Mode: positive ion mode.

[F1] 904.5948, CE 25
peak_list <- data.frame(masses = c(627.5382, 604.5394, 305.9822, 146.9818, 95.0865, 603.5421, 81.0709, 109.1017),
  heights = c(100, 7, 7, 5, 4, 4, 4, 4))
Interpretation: Best ion formula, uncertain: C47H87NO13P+. RT = 8.5 min.
Assigned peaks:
627.5382: C41H71O4+
603.5421: C39H71O4+
109.1017: C8H13+
95.0865: C7H11+
81.0709: C6H9+

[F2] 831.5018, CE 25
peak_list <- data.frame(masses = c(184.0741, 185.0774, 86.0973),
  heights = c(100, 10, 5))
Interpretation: Composition C44H74NNaO10P+; not identified further. Class: Glycerophospholipids. What was isolated is the M+1 isotope of that ion. The spectrum may be mixed. RT = 7.9 min

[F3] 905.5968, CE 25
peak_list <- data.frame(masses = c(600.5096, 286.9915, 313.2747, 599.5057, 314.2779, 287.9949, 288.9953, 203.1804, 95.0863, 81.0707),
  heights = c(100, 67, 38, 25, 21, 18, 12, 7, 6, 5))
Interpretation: Probably PI 38:4, C47H83O13P, as [M+NH4]+. What was isolated is the M+1 isotope of that ion. RT = 7.9 min

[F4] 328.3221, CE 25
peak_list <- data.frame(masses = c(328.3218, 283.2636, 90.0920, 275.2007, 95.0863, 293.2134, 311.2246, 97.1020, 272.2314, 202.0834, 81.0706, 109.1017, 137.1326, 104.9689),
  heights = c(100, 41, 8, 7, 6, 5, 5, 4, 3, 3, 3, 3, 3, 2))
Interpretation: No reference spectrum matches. Formula: undetermined. Fragments with one fitting formula: 109.1017 C8H13+, 97.1020 C7H13+, 95.0863 C7H11+, 90.0920 C4H12NO+, 81.0706 C6H9+. RT = 8.0 min

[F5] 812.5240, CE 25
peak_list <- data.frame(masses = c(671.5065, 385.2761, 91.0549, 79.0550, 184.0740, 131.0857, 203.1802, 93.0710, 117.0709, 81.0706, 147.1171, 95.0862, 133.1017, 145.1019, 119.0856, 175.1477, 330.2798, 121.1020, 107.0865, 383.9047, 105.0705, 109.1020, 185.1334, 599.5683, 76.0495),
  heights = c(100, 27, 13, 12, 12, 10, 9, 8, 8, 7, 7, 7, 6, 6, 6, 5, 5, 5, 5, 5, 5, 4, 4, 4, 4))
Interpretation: Composition C47H75NO8P+; not identified further. RT = 8.0 min

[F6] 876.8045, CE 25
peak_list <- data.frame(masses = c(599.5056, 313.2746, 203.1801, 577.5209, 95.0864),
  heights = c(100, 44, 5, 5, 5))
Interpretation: Best ion formula, uncertain: C55H106NO6+. The call may need more than this one scan. Some main peaks are unassigned, so the spectrum may be mixed. The spectrum may be mixed. RT = 7.9 min

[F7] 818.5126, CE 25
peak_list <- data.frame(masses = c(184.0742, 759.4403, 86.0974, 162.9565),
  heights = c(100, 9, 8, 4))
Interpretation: Probably PC 36:5, C44H78NO8P, as [M+K]+. Another ion of the same compound would help confirm this. The spectrum may be mixed. RT = 8.3 min.
Assigned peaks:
759.4403: C41H69KO8P+ loss of C3H9N
162.9565: C2H5KO4P+
86.0974: C5H12N+

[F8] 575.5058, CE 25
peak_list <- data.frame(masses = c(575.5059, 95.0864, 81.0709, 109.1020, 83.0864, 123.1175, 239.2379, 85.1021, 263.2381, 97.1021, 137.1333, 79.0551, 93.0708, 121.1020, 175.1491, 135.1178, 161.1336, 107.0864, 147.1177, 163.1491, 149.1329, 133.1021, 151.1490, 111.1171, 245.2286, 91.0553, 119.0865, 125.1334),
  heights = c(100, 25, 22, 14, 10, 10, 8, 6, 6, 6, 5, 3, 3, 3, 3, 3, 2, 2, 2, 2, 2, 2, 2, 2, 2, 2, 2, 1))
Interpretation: Best ion formula, uncertain: C37H67O4+. The call may need more than this one scan. RT = 8.0 min.
Assigned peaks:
575.5059: precursor
245.2286: C18H29+
175.1491: C13H19+
163.1491: C12H19+
161.1336: C12H17+
151.1490: C11H19+
149.1329: C11H17+
147.1177: C11H15+
137.1333: C10H17+
135.1178: C10H15+
133.1021: C10H13+
125.1334: C9H17+
123.1175: C9H15+
121.1020: C9H13+
119.0865: C9H11+
111.1171: C8H15+
109.1020: C8H13+
107.0864: C8H11+
97.1021: C7H13+
95.0864: C7H11+
93.0708: C7H9+
91.0553: C7H7+
85.1021: C6H13+
83.0864: C6H11+
81.0709: C6H9+
79.0551: C6H7+

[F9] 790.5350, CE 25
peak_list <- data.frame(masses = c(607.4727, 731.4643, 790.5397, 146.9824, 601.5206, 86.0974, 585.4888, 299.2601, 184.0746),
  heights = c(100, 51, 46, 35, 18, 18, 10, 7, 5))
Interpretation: Ion C43H78NNaO8P+, likely [M+Na]+ of C43H78NO8P; structure open. RT = 8.4 min.
Assigned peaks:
790.5397: precursor
601.5206: C37H70NaO4+ loss of C6H8NO4P
585.4888: C36H66NaO4+
299.2601: C18H35O3+
146.9824: C2H5NaO4P+
86.0974: C5H12N+

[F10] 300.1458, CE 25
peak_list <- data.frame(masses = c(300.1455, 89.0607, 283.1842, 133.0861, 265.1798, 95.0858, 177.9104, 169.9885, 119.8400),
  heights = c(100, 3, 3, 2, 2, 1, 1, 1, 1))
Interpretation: Best ion formula, uncertain: C14H22NO6+. The call may need more than this one scan. RT = 7.8 min

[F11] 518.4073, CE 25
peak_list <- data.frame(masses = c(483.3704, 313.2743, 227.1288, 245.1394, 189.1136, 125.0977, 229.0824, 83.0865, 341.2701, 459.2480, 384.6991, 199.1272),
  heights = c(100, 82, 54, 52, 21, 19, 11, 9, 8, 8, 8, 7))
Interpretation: Best ion formula, uncertain: C28H56NO7+. RT = 8.4 min.
Assigned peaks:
483.3704: C28H51O6+ loss of H2O + NH3
227.1288: C12H19O4+
189.1136: C9H17O4+
125.0977: C8H13O+
83.0865: C6H11+

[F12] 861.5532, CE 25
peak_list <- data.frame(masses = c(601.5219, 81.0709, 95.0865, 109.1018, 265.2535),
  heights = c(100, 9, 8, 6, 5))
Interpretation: Composition C45H82O13P+; not identified further. RT = 8.2 min

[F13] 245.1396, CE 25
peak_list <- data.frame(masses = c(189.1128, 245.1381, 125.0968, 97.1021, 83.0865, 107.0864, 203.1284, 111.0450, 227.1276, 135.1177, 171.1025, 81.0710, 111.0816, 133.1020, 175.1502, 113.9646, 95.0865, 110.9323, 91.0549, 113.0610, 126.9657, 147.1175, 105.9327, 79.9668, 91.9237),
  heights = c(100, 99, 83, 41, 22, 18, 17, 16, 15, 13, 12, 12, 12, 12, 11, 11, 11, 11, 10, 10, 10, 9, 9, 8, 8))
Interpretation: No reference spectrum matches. Formula: undetermined. Neutral losses: C6H10O5 to 83.0865. Fragments with one fitting formula: 135.1177 C10H15+, 125.0968 C8H13O+, 113.0610 C6H9O2+, 111.0816 C7H11O+, 111.0450 C6H7O2+, 107.0864 C8H11+, 97.1021 C7H13+, 95.0865 C7H11+, 83.0865 C6H11+, 81.0710 C6H9+. RT = 7.9 min

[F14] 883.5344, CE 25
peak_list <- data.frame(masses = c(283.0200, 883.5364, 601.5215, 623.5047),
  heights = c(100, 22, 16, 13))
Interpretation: Composition C45H81NaO13P+; not identified further. RT = 8.4 min

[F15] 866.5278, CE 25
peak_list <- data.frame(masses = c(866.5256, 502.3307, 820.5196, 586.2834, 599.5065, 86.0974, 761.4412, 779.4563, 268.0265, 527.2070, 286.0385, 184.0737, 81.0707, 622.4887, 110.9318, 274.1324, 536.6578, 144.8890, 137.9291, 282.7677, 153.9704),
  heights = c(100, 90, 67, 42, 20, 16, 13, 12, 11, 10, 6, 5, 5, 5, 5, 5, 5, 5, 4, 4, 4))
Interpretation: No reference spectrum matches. Formula: undetermined. Fragments with one fitting formula: 86.0974 C5H12N+, 81.0707 C6H9+. RT = 8.5 min

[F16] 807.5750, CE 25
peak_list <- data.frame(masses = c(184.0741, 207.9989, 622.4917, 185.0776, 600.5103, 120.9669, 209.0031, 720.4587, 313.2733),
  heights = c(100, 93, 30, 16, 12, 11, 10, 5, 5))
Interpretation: Tentatively the lipid PC 38:6 (C46H80NO8P, [M+H]+). What was isolated is the M+1 isotope of that ion. RT = 8.1 min

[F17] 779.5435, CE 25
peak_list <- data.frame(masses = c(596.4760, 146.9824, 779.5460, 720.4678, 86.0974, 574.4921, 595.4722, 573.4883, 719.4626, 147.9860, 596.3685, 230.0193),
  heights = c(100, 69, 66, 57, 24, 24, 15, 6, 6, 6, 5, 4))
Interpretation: Best ion formula, uncertain: C44H77NO8P+. What was isolated is the M+1 isotope of that ion. RT = 8.4 min

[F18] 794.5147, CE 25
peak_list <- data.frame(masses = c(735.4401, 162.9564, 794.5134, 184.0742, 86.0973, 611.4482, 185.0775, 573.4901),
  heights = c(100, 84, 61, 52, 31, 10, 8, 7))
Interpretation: Probably PC 34:3, C42H78NO8P, as [M+K]+. RT = 8.2 min.
Assigned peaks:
794.5134: precursor
735.4401: C39H69KO8P+ loss of C3H9N
162.9564: C2H5KO4P+
86.0973: C5H12N+

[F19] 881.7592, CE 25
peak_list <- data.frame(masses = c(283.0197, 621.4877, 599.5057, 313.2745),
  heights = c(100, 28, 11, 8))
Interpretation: Best ion formula, uncertain: C55H102NaO6+. The spectrum may be mixed. RT = 7.9 min

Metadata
Organism: Mus musculus
Mass spectrometer: Thermo Q Exactive Plus Orbitrap
Time: 16 weeks
Method: positive mode, reversed phase C18
Material: liver
Genotype: wild type
Treatment: normal diet
Sample: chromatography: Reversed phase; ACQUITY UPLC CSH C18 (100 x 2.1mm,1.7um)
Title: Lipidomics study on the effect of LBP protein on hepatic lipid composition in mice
